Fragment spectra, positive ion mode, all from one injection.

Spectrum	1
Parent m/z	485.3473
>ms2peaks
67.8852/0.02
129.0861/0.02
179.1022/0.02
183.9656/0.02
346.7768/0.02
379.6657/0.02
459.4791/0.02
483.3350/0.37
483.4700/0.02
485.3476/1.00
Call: Tentative composition C27H49O7+. Retention 13.6 min.

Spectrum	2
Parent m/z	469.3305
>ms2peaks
147.1173/1.00 (C11H15+)
149.0958/0.58 (C10H13O+)
175.1461/0.48
177.1632/0.49 (C13H21+)
187.1473/0.49 (C14H19+)
189.1660/0.56 (C14H21+)
199.1494/0.51 (C15H19+)
201.1639/0.59 (C15H21+)
203.1776/0.58 (C15H23+)
205.1586/0.44 (C14H21O+)
Call: Tentative composition C30H45O4+. Retention 9.5 min.

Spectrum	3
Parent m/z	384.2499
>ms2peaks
131.0488/0.22 (C9H7O+)
135.0434/1.00 (C8H7O2+)
136.0447/0.17
145.0625/0.15
149.0573/0.12
161.0571/0.24
173.0531/0.16
175.0767/0.18 (C11H11O2+)
187.0715/0.14
384.2495/0.15
Call: Tentative composition C24H34NO3+. Likely class: Benzodioxoles. Retention 11.0 min.

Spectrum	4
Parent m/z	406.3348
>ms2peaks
113.0614/1.00 (C6H9O2+)
137.0601/0.24 (C8H9O2+)
145.1027/0.22 (C11H13+)
147.1155/0.36 (C11H15+)
199.1538/0.23
309.2609/0.33 (C23H33+ loss of C2H11NO3)
325.2541/0.62 (C23H33O+ loss of C2H11NO2)
347.2599/0.29 (C22H35O3+ loss of C3H9N)
353.2470/0.22
355.2654/0.30
Call: Tentative composition C25H44NO3+. A better scan would help confirm this. Retention 8.1 min.

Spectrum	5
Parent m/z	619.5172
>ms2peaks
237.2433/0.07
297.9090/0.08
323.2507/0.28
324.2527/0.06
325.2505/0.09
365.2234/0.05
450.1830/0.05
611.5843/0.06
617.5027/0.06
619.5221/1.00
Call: Tentative composition C37H70NaO5+. The selected precursor is its M+2 isotope peak. Retention 15.8 min.

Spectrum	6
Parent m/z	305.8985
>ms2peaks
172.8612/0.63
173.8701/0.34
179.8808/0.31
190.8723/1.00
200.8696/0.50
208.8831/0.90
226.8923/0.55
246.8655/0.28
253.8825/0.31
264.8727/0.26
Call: Likely inorganic or metal-containing ion. A better scan would help confirm this. Retention 16.9 min.

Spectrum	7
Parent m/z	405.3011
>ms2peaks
133.1007/0.40 (C10H13+)
137.0610/0.46 (C8H9O2+)
145.1007/1.00 (C11H13+)
146.1043/0.45
147.1166/0.79 (C11H15+)
215.1776/0.38 (C16H23+)
245.1534/0.44 (C16H21O2+)
309.2571/0.69 (C23H33+ loss of C2H8O4)
355.2628/0.73 (C24H35O2+ loss of CH6O2)
369.2809/0.54 (C25H37O2+ loss of 2 H2O)
Call: Tentatively methyl (3alpha)-3-hydroxy-12-oxocholan-24-oate, COC(=O)CCC(C)C1CCC2C3CCC4CC(O)CCC4(C)C3CC(=O)C12C (C25H40O4, [M+H]+). Retention 9.4 min.
Possible structures for C25H40O4 [M+H]+ (probability): methyl (3alpha)-3-hydroxy-12-oxocholan-24-oate, COC(=O)CCC(C)C1CCC2C3CCC4CC(O)CCC4(C)C3CC(=O)C12C: 0.50 | COC1CCC2(C)C(CCC3C2CC(=O)C2(C)C(C(C)CCC(=O)O)CCC32)C1: 0.09 | COC(=O)CCC(C)C1CCC2C3CCC4CCCCC4(C)C3C(O)C(=O)C12C: 0.08 | COC(=O)CCC(C)C1CCC2C3C(=O)CC4CC(O)CCC4(C)C3CCC12C: 0.04 | not listed: 0.29

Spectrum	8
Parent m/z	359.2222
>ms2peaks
107.0868/0.19 (C8H11+)
121.1057/0.14
147.1191/0.14 (C11H15+)
159.1163/0.14 (C12H15+)
161.1353/0.21
175.1470/0.19 (C13H19+)
215.1809/0.21 (C16H23+)
247.1315/0.21 (C15H19O3+)
357.2752/0.20
359.2214/1.00 (C22H31O4+ (precursor))
Call: Tentative composition C22H31O4+. Retention 8.1 min.

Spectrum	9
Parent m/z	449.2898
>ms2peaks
107.0857/0.29 (C8H11+)
132.0128/0.40
133.1014/0.28 (C10H13+)
151.0758/0.26 (C9H11O2+)
177.0905/0.42 (C11H13O2+)
191.1039/0.36
285.1833/0.68 (C19H25O2+)
357.2816/0.54 (C24H37O2+ loss of C2H4O4)
402.2545/0.31
449.2917/1.00 (C26H41O6+ (precursor))
Call: Tentative composition C26H41O6+. This ion alone may not settle the call. Retention 8.8 min.

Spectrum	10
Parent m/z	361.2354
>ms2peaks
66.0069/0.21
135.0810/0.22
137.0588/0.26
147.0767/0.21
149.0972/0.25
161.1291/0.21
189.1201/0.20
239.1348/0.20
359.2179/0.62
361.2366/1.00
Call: Tentative composition C20H34NaO4+. This ion alone may not settle the call. Much of the strong signal is not assigned to this ion. Retention 9.3 min.

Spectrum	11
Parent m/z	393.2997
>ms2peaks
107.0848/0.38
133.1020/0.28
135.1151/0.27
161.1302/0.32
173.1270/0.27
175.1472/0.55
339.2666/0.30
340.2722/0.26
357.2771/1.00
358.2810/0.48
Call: The ion is C24H41O4+. Retention 10.2 min.

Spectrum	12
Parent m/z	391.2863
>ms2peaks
145.1016/0.80 (C11H13+)
147.1179/0.72 (C11H15+)
159.1172/0.31 (C12H15+)
199.1479/0.38 (C15H19+)
201.1664/0.28 (C15H21+)
213.1665/0.30 (C16H21+)
215.1799/0.31 (C16H23+)
309.2569/1.00 (C23H33+ loss of CH6O4)
325.2531/0.50 (C23H33O+ loss of CH6O3)
355.2648/0.85 (C24H35O2+ loss of 2 H2O)
Call: Likely 12-Ketolithocholic acid, CC(CCC(=O)O)C1CCC2C3CCC4CC(O)CCC4(C)C3CC(=O)C12C or a close isomer (C24H38O4, [M+H]+). Likely class: Steroids and steroid derivatives. A better scan would help confirm this. Retention 8.4 min.
Possible structures for C24H38O4 [M+H]+ (probability): 12-Ketolithocholic acid, CC(CCC(=O)O)C1CCC2C3CCC4CC(O)CCC4(C)C3CC(=O)C12C: 0.45 | CC(CC(O)C(=O)O)C1CCC2C3CCC4CCCCC4(C)C3CC(=O)C12C: 0.04 | 7beta-Hydroxy-12-oxo-5beta-cholan-24-oic Acid, CC(CCC(=O)O)C1CCC2C3C(O)CC4CCCCC4(C)C3CC(=O)C12C: 0.04 | not listed: 0.47

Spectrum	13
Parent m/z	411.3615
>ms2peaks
121.1007/0.05 (C9H13+)
131.0890/0.06
149.0957/1.00 (C10H13O+)
150.1005/0.11
155.0686/0.13
163.1131/0.06 (C11H15O+)
173.1324/0.06 (C13H17+)
177.1627/0.06 (C13H21+)
191.1060/0.05
199.1392/0.05
Call: Tentative composition C29H47O+. Retention 9.8 min.
Possible structures for C29H46O [M+H]+ (probability): Stigmasta-4,6-dien-3-one, CCC(CCC(C)C1CCC2C3C=CC4=CC(=O)CCC4(C)C3CCC12C)C(C)C: 0.14 | not listed: 0.86

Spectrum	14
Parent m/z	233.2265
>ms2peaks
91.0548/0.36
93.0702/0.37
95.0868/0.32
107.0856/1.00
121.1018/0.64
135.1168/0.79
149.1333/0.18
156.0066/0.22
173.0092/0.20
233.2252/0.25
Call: Tentative composition C17H29+. Much of the strong signal is not assigned to this ion. Retention 9.1 min.

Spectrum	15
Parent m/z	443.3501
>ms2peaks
107.0866/0.19 (C8H11+)
109.0981/0.18
121.1017/0.19 (C9H13+)
123.1214/0.15
149.0955/1.00 (C10H13O+)
151.0750/0.76 (C9H11O2+)
157.1038/0.23
165.0913/0.43 (C10H13O2+)
191.1043/0.16
205.1194/0.14
Call: Tentative composition C29H47O3+. A better scan would help confirm this. Retention 9.8 min.

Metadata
Species: Homo sapiens
MS platform: maXis
Study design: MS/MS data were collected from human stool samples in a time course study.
Material: stool
Method: maXis instrument, MS/MS
Title: Human Stool Study from Human Stool
Tags: Human, Time Course, Stool
